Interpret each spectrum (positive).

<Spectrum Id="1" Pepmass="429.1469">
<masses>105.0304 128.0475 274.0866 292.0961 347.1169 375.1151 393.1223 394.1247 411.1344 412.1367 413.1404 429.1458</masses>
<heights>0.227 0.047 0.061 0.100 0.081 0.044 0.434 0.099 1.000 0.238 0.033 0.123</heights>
<annotation>"C2H5N2O3+" "" "C18H12NO2+" "C18H14NO3+" "C24H15N2O+ (CH6O4 lost)" "C25H15N2O2+ (3 H2O lost)" "C25H17N2O3+ (2 H2O lost)" "" "C25H19N2O4+ (H2O lost)" "" "" "C25H21N2O5+ (precursor)"</annotation>
</Spectrum>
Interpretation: Likely formula C25H20N2O5 ([M+H]+, ion C25H21N2O5+). Eluted at 11.3 min.

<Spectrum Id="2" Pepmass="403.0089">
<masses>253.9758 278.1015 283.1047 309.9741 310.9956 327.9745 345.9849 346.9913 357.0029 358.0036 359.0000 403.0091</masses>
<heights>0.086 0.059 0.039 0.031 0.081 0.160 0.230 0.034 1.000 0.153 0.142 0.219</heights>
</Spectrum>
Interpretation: Losses from the precursor: CH2O2 to 357.0029, C2H5NO2 to 327.9745. Eluted at 11.6 min.

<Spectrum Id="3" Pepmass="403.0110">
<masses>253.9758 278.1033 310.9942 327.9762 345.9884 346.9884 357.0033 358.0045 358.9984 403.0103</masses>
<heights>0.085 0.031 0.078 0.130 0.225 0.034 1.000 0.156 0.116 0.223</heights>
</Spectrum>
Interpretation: Losses from the precursor: CH2O2 to 357.0033, C2H5NO2 to 327.9762. Eluted at 11.6 min.

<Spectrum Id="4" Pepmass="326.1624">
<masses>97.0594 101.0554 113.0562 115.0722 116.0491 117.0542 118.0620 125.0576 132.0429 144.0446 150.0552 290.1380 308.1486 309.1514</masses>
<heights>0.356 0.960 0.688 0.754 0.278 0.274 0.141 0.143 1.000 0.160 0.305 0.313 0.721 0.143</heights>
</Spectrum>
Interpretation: Low-mass fragments fit 117.0542 C5H9O3+, 116.0491 C8H6N+. Eluted at 12.6 min.

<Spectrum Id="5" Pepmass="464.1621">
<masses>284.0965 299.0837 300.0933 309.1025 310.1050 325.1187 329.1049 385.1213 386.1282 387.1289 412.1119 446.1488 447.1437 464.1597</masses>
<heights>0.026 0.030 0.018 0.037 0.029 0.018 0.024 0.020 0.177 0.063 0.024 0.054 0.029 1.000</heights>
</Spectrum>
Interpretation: Losses from the precursor: H2O to 446.1488, C6H12O6 to 284.0965. Eluted at 12.7 min.

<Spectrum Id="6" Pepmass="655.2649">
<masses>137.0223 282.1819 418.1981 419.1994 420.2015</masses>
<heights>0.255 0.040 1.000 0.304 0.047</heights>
<annotation>"" "" "C21H28N3O6+" "" ""</annotation>
</Spectrum>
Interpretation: [M+H]+ of C32H38N4O11; a weak lead is CC(O)C(NC(=O)c1cccc(O)c1O)C(=O)N(CCCCNC(=O)c1cccc(O)c1O)CCCNC(=O)c1cccc(O)c1O or something close to it. Class: Benzene and substituted derivatives. Eluted at 12.8 min.
Possible structures for C32H38N4O11 [M+H]+ (probability): 0.37 CC(O)C(NC(=O)c1cccc(O)c1O)C(=O)N(CCCCNC(=O)c1cccc(O)c1O)CCCNC(=O)c1cccc(O)c1O; 0.04 O=C(NC(C(=O)N(CCCCNC(=O)c1cccc(O)c1O)CCCNC(=O)c1cccc(O)c1O)C(O)CO)c1ccccc1O (in silico); 0.59 something else

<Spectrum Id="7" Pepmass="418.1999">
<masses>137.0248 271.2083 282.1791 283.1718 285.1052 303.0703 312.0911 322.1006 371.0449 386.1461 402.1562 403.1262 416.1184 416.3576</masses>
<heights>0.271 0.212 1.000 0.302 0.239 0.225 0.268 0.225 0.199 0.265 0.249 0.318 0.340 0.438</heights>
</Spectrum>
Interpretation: Unknown. Eluted at 12.8 min.

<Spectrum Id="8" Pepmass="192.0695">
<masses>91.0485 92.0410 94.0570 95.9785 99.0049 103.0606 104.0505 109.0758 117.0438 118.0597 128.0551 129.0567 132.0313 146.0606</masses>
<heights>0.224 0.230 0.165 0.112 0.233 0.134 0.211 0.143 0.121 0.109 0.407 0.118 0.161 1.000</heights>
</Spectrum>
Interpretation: Ion formula probably C7H14NO3S+. This spectrum alone may not be enough to confirm it. Some main peaks are unassigned, so the spectrum may be mixed. Eluted at 13.2 min.

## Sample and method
Organism: Bacillus velezensis
MS platform: micrOTOF-Q II
Preparation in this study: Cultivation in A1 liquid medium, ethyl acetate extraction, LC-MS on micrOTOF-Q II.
Sample metadata: medium: A1 liquid medium; material: culture extract; extract: ethyl acetate
Project: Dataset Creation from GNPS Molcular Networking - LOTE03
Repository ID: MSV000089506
